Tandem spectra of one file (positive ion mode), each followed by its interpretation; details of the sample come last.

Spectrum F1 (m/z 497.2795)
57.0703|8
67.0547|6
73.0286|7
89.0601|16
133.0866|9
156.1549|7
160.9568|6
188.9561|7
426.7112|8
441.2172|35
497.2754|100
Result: Precursor loses C4H8 to 441.2172. By mass alone: 133.0866 C6H13O3+, 89.0601 C4H9O2+, 73.0286 C3H5O2+, 67.0547 C5H7+, 57.0703 C4H9+. Observed at 5.6 min.

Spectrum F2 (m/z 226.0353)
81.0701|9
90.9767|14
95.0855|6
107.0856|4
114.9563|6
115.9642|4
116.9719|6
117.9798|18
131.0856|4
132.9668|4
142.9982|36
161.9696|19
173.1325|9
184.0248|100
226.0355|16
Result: Likely inorganic or metal-containing ion. This scan alone may not settle the call. Observed at 5.6 min.

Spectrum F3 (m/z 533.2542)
55.0547|7 <C4H7+>
59.0609|12 <C2H7N2+>
69.0702|100 <C5H9+>
71.0496|6 <C4H7O+>
75.0443|6 <C3H7O2+>
79.0544|15 <C6H7+>
81.0700|8 <C6H9+>
85.0649|48 <C5H9O+>
91.0543|5 <C7H7+>
105.0701|8 <C8H9+>
111.0806|11 <C7H11O+>
111.1169|72 <C8H15+>
131.0856|9 <C10H11+>
137.0962|26 <C9H13O+>
143.1432|59 <C9H19O+>
163.1116|5 <C11H15O+>
515.2468|7 <C33H31N4O2+ (H2O lost)>
533.2559|16 <precursor>
Result: C33H33N4O3+; most likely C33H32N4O3 as [M+H]+. No structure assigned. Likely class: Tetrapyrroles and derivatives. This scan alone may not settle the call. Observed at 5.6 min.

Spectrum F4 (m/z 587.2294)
439.1942|1
440.2001|2 <C32H26NO+ (C3H5N3O4 lost)>
454.2153|2
455.2232|15
456.2294|4
468.1943|1
481.2039|5 <C32H25N4O+ (C3H6O4 lost)>
482.2098|6
483.2175|14
484.2259|8
485.2318|1
496.1901|3 <C34H26NO3+ (CH5N3O2 lost)>
499.2136|4 <C32H27N4O2+ (C3H4O3 lost)>
500.2214|3 <C34H30NO3+ (CHN3O2 lost)>
511.2133|19 <C33H27N4O2+ (C2H4O3 lost)>
512.2189|2
527.2079|9 <C33H27N4O3+ (C2H4O2 lost)>
528.2100|2
543.2388|9 <C34H31N4O3+ (CO2 lost)>
544.2394|2
587.2297|100 <precursor>
Result: C35H31N4O5+; most likely C35H30N4O5 as [M+H]+. No structure assigned. Likely class: Tetrapyrroles and derivatives. Observed at 5.6 min.
Candidates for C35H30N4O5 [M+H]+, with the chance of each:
- C=CC1=C(C)c2cc3[nH]c(c(C=CC(=O)O)c3C)c3c4nc(cc5[nH]c(cc1n2)c(C)c5C=C)C(C)=C4C(=O)C3C(=O)OC (0.44)
- other (0.56)

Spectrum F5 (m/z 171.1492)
59.0609|7 <C2H7N2+ (C7H12O lost)>
72.0447|32 <C3H6NO+ (C6H13N lost)>
83.0858|10 <C6H11+ (C3H8N2O lost)>
89.0710|58 <C3H9N2O+ (C6H10 lost)>
100.1122|27 <C6H14N+ (C3H5NO lost)>
130.0612|100
171.1493|69 <precursor>
Result: C9H19N2O+; most likely C9H18N2O as [M+H]+. No structure assigned. Observed at 5.6 min.
Candidates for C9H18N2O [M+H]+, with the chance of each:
- 3-amino-N-cyclohexylpropanamide, NCCC(=O)NC1CCCCC1 (0.21)
- 3-amino-N-(1-methylcyclopentyl)propanamide, CC1(NC(=O)CCN)CCCC1 (0.05)
- 2-amino-N-cyclohexylpropanamide, CC(N)C(=O)NC1CCCCC1 (0.03)
- 3-Cyclohexyl-1,1-dimethylurea, CN(C)C(=O)NC1CCCCC1 (0.03)
- other (0.68)

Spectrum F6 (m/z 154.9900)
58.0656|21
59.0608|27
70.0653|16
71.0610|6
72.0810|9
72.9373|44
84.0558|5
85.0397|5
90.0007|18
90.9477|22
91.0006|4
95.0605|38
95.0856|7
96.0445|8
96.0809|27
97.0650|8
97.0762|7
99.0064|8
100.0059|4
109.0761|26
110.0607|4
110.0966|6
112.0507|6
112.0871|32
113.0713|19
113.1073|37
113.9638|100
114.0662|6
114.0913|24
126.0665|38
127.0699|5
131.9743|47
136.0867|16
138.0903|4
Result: Likely iron adduct ion: FeC4H7N2O+. This scan alone may not settle the call. Observed at 5.7 min.

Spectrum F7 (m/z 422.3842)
57.0704|34 <C4H9+>
71.0858|33 <C5H11+>
73.0287|15 <C3H5O2+>
80.9480|5
85.1012|25 <C6H13+>
89.0597|100
107.0703|5 <C4H11O3+>
133.0858|38
151.0966|8 <C6H15O4+>
177.1120|8
195.1227|67 <C8H19O5+>
405.3575|9 <C23H49O5+ (NH3 lost)>
Result: Likely 2-[2-[2-(2-pentadecoxyethoxy)ethoxy]ethoxy]ethanol, CCCCCCCCCCCCCCCOCCOCCOCCOCCO or a close isomer (C23H48O5, [M+NH4]+). Likely class: Organooxygen compounds. Observed at 5.7 min.
Candidates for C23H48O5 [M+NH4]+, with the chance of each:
- 2-[2-[2-(2-pentadecoxyethoxy)ethoxy]ethoxy]ethanol, CCCCCCCCCCCCCCCOCCOCCOCCOCCO (0.70)
- other (0.30)

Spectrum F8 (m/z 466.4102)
57.0704|25 <C4H9+>
71.0859|25 <C5H11+>
73.0284|16 <C3H5O2+>
80.9478|6
85.1012|7 <C6H13+>
89.0598|100
133.0861|59
177.1122|18
239.1484|36 <C10H23O6+>
284.8147|9
Result: Tentatively CCCCCCCCCCCCCCCOCCOCCOCCOCCOCCO or a related isomer (C25H52O6, [M+NH4]+). Likely class: Organooxygen compounds. Observed at 5.7 min.
Candidates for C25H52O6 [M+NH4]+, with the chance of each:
- CCCCCCCCCCCCCCCOCCOCCOCCOCCOCCO (0.58)
- other (0.42)

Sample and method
Source given for the study: environmental samples
Mass spectrometer: Q Exactive
Preparation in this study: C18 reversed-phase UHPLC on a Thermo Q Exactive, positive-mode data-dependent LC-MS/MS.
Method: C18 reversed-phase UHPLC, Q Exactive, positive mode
Title: EMP 500 Metabolomics
